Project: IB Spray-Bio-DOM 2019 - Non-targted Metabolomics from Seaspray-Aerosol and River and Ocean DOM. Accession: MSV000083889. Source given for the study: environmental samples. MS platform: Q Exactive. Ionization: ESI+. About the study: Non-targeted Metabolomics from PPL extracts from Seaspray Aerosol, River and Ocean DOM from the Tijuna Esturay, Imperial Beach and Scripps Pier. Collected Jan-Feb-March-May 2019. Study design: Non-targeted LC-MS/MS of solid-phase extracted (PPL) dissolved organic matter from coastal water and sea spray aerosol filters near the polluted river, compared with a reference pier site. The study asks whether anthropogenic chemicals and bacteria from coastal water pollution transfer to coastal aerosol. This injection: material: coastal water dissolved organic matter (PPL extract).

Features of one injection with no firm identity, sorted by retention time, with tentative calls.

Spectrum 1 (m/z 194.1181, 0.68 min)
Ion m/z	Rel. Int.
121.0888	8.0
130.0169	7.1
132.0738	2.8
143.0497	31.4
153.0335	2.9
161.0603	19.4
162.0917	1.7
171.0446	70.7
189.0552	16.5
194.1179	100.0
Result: Composition C11H16NO2+; not identified further. This scan alone may not settle the call. Some main peaks are unassigned, so the spectrum may be mixed.

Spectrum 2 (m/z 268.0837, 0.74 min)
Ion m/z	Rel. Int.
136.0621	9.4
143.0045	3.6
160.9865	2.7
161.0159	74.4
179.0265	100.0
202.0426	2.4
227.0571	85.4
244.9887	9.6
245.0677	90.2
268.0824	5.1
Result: Probably not a sample metabolite as such: calcium adduct ion, CaC9H19NO4Na+. Confidence 0.68.

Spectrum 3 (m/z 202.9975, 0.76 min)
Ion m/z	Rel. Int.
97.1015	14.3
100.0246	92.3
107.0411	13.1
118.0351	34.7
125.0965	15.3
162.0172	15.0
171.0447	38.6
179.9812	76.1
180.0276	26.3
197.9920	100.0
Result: Formula: undetermined. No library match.

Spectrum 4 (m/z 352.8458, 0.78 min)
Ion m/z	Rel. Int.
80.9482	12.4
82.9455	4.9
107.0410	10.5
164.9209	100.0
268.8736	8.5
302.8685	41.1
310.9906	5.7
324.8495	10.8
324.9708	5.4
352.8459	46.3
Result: Reads as inorganic or metal-containing ion. Confidence 0.80.

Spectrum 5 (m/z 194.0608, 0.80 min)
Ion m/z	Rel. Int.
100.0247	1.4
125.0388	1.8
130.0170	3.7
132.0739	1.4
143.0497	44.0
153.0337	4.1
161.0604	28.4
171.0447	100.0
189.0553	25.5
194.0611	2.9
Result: Probably not a sample metabolite as such: calcium adduct ion, CaC7H12N3O+. Confidence 0.75.

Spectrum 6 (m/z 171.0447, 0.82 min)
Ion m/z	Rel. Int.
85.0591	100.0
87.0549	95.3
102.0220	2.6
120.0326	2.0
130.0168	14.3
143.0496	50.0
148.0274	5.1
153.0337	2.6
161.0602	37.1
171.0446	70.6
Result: Mass differences fit CO to 143.0496. Formula: undetermined. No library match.

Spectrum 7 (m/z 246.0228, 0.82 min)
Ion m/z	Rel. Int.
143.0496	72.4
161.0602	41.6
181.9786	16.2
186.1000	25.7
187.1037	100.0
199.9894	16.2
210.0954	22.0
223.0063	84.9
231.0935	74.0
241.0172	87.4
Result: Formula: undetermined. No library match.

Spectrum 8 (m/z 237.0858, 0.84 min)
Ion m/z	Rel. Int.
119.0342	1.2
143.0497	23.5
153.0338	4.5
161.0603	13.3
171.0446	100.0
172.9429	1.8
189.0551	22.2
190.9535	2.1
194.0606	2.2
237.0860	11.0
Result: Probably not a sample metabolite as such: calcium adduct ion, CaC11H19NS+. Confidence 0.50.

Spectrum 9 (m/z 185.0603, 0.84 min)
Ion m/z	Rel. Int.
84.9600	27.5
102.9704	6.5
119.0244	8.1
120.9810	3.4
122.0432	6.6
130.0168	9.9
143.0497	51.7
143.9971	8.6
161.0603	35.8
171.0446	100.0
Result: Mass differences fit C2H2O to 143.0497. Formula candidates: C12H9O2+ (44% of fragment height). Assuming C12H9O2+: fragment formulas: 171.0446 C11H7O2+, 143.0497 C10H7O+. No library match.

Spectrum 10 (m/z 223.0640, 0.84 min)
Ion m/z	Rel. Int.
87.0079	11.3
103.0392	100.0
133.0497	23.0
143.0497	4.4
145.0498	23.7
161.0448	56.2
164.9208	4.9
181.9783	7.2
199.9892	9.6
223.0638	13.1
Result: Small ions: 161.0448 C6H9O5+, 145.0498 C6H9O4+, 133.0497 C5H9O4+, 103.0392 C4H7O3+, 87.0079 C3H3O3+. Formula: undetermined. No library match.

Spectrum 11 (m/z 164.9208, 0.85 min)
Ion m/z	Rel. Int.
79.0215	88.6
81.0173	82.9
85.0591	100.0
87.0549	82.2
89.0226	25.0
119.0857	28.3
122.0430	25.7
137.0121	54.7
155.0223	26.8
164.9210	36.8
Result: Formula: undetermined. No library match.

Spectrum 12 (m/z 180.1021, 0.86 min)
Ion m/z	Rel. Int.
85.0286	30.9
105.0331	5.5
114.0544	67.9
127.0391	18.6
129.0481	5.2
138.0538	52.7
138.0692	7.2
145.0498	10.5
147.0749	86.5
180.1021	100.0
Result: Small ions: 85.0286 C4H5O2+. Formula: undetermined. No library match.

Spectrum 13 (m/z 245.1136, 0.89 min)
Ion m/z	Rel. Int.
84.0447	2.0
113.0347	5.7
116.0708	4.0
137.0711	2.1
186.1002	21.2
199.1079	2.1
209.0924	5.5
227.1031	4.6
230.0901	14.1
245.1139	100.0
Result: [M+H]+ of C10H16N2O5, probably Palythine, COC1=C(NCC(=O)O)CC(O)(CO)CC1=N. Likely class: Carboxylic acids and derivatives. Confidence 0.78.
Peak assignments: 84.0447 C4H6NO+; 113.0347 C4H5N2O2+; 116.0708 C5H10NO2+; 137.0711 C7H9N2O+; 199.1079 C9H15N2O3+ loss of CH2O2; 209.0924 C10H13N2O3+ loss of 2 H2O; 227.1031 C10H15N2O4+ loss of H2O; 230.0901 C9H14N2O5+•; 245.1139 C10H17N2O5+ (precursor)
Possible structures for C10H16N2O5 [M+H]+ (probability): Palythine, COC1=C(NCC(=O)O)CC(O)(CO)CC1=N 0.78; something else 0.22

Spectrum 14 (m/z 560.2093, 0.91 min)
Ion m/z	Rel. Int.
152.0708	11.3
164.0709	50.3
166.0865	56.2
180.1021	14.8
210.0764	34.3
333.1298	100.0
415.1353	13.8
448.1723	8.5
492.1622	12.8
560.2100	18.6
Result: Small ions: 152.0708 C8H10NO2+. Formula candidates: C23H34N3O13+ (100% of fragment height). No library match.

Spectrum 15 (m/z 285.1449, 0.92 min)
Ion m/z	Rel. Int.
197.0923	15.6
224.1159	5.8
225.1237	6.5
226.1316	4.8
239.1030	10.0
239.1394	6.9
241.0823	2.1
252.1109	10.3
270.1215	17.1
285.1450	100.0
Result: [M+H]+ of C13H20N2O5, probably Palythene, CC=CNC1=C(OC)C(=NCC(=O)O)CC(O)(CO)C1. Likely class: Carboxylic acids and derivatives. Confidence 0.76.
Peak assignments: 197.0923 C9H13N2O3+ loss of C4H8O2; 224.1159 C11H16N2O3+•; 225.1237 C11H17N2O3+ (*N=C1CC(O)(CO)CC(NC=CC)=C1OC); 226.1316 C11H18N2O3+•; 239.1030 C11H15N2O4+ loss of C2H6O; 239.1394 C12H19N2O3+ loss of CH2O2; 241.0823 C10H13N2O5+ loss of C3H8; 252.1109 C12H16N2O4+•; 270.1215 C12H18N2O5+•; 285.1450 C13H21N2O5+ (precursor)
Possible structures for C13H20N2O5 [M+H]+ (probability): Palythene, CC=CNC1=C(OC)C(=NCC(=O)O)CC(O)(CO)C1 0.76; something else 0.24

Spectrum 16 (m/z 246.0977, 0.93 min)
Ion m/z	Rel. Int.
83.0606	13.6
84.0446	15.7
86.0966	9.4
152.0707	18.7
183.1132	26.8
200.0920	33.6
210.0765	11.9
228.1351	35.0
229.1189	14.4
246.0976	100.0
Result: Composition C10H16NO6+; not identified further. Confidence 1.00.
Peak assignments: 84.0446 C4H6NO+; 86.0966 C5H12N+; 152.0707 C8H10NO2+ loss of C2H6O4; 200.0920 C9H14NO4+ loss of CH2O2; 210.0765 C10H12NO4+ loss of 2 H2O; 246.0976 C10H16NO6+ (precursor)

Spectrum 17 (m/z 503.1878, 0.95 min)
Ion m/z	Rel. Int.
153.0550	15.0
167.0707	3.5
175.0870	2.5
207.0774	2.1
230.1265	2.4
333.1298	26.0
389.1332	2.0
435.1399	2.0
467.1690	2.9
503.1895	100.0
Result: Formula candidates: C21H31N2O12+ (92% of fragment height). Assuming C21H31N2O12+: peaks explained: 435.1399 C20H23N2O9+, 333.1298 C13H21N2O8+, 207.0774 C10H11N2O3+, 175.0870 C10H11N2O+, 167.0707 C9H11O3+, 153.0550 C8H9O3+. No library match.

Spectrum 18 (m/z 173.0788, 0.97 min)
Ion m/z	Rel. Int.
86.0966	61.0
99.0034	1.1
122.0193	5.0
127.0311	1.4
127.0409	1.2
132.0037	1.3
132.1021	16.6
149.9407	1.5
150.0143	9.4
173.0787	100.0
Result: Formula: undetermined. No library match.

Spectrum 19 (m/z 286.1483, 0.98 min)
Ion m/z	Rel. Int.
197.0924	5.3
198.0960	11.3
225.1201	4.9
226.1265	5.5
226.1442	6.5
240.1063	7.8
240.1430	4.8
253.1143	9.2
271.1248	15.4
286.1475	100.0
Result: Composition C13H21N2O5+; not identified further. What was isolated is the M+1 isotope of that ion.

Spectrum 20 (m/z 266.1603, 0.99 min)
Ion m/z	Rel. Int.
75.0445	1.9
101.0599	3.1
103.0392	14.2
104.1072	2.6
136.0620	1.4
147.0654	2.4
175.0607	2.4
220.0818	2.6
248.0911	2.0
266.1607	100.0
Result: Best ion formula, uncertain: C11H24NO6+. This spectrum alone may not be enough to confirm it. Confidence 0.62.
Peak assignments: 75.0445 C3H7O2+; 101.0599 C5H9O2+; 103.0392 C4H7O3+; 147.0654 C6H11O4+; 266.1607 C11H24NO6+ (precursor)

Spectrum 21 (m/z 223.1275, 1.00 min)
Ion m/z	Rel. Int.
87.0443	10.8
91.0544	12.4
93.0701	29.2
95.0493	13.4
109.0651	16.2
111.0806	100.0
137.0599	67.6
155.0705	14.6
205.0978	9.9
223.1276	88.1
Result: Small ions: 93.0701 C7H9+, 91.0544 C7H7+, 87.0443 C4H7O2+. Formula: undetermined. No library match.

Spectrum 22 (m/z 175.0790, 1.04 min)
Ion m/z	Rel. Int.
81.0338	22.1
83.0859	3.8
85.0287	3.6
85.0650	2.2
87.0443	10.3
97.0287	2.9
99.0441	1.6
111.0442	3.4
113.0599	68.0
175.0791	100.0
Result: Best ion formula, uncertain: C8H15O2S+. Confidence 0.65.
Peak assignments: 81.0338 C5H5O+ loss of C3H10OS; 83.0859 C6H11+ loss of C2H4O2S; 85.0287 C4H5O2+ loss of C4H10S; 87.0443 C4H7O2+ loss of C4H8S; 97.0287 C5H5O2+ loss of C3H10S; 111.0442 C6H7O2+ loss of C2H8S; 113.0599 C6H9O2+ loss of C2H6S; 175.0791 C8H15O2S+ (precursor)

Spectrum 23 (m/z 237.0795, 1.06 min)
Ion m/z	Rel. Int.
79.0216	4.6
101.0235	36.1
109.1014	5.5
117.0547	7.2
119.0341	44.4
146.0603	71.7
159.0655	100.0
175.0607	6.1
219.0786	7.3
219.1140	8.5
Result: Small ions: 159.0655 C7H11O4+, 119.0341 C4H7O4+, 117.0547 C5H9O3+, 109.1014 C8H13+, 101.0235 C4H5O3+. Formula: undetermined. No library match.

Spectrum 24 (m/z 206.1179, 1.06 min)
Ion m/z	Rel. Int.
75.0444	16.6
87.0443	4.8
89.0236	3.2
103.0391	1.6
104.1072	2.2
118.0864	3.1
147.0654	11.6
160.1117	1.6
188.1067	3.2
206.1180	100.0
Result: Best ion formula, uncertain: C12H16NO2+. Confidence 0.87.
Peak assignments: 75.0444 C3H7O2+; 87.0443 C4H7O2+; 118.0864 C5H12NO2+ loss of C7H4; 160.1117 C11H14N+ loss of CH2O2; 188.1067 C12H14NO+ loss of H2O; 206.1180 C12H16NO2+ (precursor)

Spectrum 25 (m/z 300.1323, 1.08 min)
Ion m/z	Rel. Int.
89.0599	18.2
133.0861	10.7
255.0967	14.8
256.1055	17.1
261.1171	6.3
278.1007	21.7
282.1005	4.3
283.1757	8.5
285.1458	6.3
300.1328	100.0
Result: Small ions: 133.0861 C6H13O3+, 89.0599 C4H9O2+. Commonly read as 133.0861 (polyethylene glycol unit), 89.0599 (polyethylene glycol unit), though other structures fit. Formula: undetermined. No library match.

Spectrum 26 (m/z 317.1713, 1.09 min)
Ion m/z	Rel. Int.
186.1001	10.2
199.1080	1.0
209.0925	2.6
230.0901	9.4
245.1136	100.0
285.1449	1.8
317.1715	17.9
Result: Ion C14H25N2O6+, likely [M+H]+ of C14H24N2O6; structure open. Likely class: Carboxylic acids and derivatives. Confidence 0.73.
Peak assignments: 245.1136 C10H17N2O5+ loss of C4H8O; 317.1715 C14H25N2O6+ (precursor)

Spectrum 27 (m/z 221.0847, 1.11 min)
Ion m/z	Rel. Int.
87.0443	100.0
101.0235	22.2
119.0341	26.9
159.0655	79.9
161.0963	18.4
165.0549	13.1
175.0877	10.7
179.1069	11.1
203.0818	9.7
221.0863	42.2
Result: Best ion formula, uncertain: C9H17O4S+. Confidence 0.67.
Peak assignments: 87.0443 C4H7O2+; 101.0235 C4H5O3+; 119.0341 C4H7O4+; 159.0655 C7H11O4+ loss of C2H6S; 221.0863 C9H17O4S+ (precursor)
Possible structures for C9H17O4S [M]+ (probability): COC(=O)CC(=O)OCCC[S+](C)C (in silico) 0.10; C[S+](C)CCCOC(=O)CCC(=O)O (in silico) 0.03; something else 0.87

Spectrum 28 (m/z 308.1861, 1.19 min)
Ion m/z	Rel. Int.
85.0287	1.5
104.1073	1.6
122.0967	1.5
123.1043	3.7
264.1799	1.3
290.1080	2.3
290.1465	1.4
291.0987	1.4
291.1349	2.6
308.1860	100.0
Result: Best ion formula, uncertain: C17H26NO4+. This scan alone may not settle the call. Confidence 0.80.
Peak assignments: 85.0287 C4H5O2+; 104.1073 C5H14NO+; 122.0967 C8H12N+; 308.1860 C17H26NO4+ (precursor)

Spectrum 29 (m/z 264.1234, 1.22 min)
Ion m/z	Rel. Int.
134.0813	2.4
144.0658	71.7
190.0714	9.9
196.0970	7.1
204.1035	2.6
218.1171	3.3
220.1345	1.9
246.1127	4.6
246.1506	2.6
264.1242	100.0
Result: Ion C14H18NO4+, likely [M+H]+ of C14H17NO4; structure open. Confidence 0.76.
Peak assignments: 144.0658 C6H10NO3+; 196.0970 C10H14NO3+ loss of C4H4O; 218.1171 C13H16NO2+ loss of CH2O2; 246.1127 C14H16NO3+ loss of H2O; 264.1242 C14H18NO4+ (precursor)
Possible structures for C14H17NO4 [M+H]+ (probability): 2-morpholin-4-yl-4-oxo-4-phenylbutanoic acid, O=C(CC(C(=O)O)N1CCOCC1)c1ccccc1 0.31; something else 0.69

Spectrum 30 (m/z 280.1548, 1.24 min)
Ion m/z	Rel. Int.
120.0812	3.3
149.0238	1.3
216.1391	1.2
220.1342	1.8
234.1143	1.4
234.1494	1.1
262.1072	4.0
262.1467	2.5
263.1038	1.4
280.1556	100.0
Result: Composition C15H22NO4+; not identified further. Confidence 0.93.
Peak assignments: 120.0812 C8H10N+; 149.0238 C8H5O3+; 216.1391 C14H18NO+ loss of CH2O2 + H2O; 220.1342 C13H18NO2+ loss of C2H4O2; 234.1494 C14H20NO2+ loss of CH2O2; 280.1556 C15H22NO4+ (precursor)
